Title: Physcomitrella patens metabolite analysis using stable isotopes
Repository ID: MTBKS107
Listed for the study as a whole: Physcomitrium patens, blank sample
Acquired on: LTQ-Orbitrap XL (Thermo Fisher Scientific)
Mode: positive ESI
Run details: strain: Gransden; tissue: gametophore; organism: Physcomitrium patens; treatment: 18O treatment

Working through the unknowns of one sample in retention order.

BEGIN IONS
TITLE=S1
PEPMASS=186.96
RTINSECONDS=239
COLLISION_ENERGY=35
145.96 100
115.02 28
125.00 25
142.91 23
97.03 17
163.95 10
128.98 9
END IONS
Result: Reads as inorganic or metal-containing ion. This scan alone may not settle the call. (p = 0.78)

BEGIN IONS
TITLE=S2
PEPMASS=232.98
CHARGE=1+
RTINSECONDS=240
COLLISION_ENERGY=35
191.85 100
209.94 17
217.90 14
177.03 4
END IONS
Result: Reads as inorganic or metal-containing ion. (p = 0.65)

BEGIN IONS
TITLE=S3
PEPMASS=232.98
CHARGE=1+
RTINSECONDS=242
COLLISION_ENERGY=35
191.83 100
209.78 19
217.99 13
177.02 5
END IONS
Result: Reads as inorganic or metal-containing ion. (p = 0.65)

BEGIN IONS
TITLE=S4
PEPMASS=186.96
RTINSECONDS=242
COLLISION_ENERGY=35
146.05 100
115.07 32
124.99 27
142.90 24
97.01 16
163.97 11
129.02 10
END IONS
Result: Reads as inorganic or metal-containing ion. This scan alone may not settle the call. (p = 0.78)

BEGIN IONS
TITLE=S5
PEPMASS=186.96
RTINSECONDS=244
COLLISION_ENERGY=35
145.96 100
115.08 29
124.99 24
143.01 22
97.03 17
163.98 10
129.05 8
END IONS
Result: Reads as inorganic or metal-containing ion. This scan alone may not settle the call. (p = 0.78)

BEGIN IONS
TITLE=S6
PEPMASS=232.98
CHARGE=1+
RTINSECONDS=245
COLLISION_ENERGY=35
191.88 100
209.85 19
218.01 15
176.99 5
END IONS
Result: Reads as inorganic or metal-containing ion. (p = 0.80)

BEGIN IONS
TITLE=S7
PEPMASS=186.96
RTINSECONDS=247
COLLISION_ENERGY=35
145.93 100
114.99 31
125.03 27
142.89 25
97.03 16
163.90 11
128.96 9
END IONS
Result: Reads as inorganic or metal-containing ion. (p = 0.65)

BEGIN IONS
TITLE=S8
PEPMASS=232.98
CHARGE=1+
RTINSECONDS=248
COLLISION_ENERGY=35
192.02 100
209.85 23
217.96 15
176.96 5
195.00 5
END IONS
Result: Reads as inorganic or metal-containing ion. This scan alone may not settle the call. (p = 0.78)

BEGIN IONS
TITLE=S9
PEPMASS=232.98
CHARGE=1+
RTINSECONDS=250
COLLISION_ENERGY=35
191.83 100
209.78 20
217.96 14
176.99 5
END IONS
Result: Reads as inorganic or metal-containing ion. This scan alone may not settle the call. (p = 0.78)

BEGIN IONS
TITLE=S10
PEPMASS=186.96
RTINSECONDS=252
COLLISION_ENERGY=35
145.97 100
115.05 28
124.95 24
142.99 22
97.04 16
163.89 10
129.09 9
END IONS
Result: Reads as inorganic or metal-containing ion. This scan alone may not settle the call. (p = 0.78)

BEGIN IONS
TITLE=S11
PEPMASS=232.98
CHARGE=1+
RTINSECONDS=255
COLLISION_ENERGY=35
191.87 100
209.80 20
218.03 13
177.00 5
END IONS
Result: Reads as inorganic or metal-containing ion. This scan alone may not settle the call. (p = 0.78)

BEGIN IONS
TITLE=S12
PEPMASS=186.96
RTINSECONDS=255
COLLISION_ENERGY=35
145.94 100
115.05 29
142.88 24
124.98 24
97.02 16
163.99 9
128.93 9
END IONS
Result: Reads as inorganic or metal-containing ion. (p = 0.65)

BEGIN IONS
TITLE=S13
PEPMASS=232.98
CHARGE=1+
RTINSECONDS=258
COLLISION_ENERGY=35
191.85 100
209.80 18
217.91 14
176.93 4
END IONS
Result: Reads as inorganic or metal-containing ion. (p = 0.65)

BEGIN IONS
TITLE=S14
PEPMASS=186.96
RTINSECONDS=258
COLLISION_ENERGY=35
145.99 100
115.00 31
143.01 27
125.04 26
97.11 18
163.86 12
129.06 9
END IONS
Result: Reads as inorganic or metal-containing ion. This scan alone may not settle the call. (p = 0.78)

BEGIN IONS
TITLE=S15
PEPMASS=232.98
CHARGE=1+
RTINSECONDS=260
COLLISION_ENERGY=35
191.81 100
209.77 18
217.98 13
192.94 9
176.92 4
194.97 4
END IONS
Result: Reads as inorganic or metal-containing ion. (p = 0.80)

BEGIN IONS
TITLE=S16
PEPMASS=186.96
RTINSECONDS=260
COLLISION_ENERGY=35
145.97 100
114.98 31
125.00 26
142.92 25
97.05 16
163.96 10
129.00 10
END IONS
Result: Reads as inorganic or metal-containing ion. This scan alone may not settle the call. (p = 0.78)

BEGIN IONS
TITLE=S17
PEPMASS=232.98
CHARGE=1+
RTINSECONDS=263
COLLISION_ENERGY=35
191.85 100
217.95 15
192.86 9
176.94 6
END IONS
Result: Reads as inorganic or metal-containing ion. This scan alone may not settle the call. (p = 0.78)

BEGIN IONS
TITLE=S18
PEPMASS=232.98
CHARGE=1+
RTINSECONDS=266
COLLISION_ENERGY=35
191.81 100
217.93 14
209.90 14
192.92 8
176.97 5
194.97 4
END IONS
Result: Reads as inorganic or metal-containing ion. (p = 0.80)

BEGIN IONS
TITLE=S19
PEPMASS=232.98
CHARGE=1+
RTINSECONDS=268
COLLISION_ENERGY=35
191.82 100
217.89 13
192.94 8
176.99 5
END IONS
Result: Reads as inorganic or metal-containing ion. This scan alone may not settle the call. (p = 0.78)
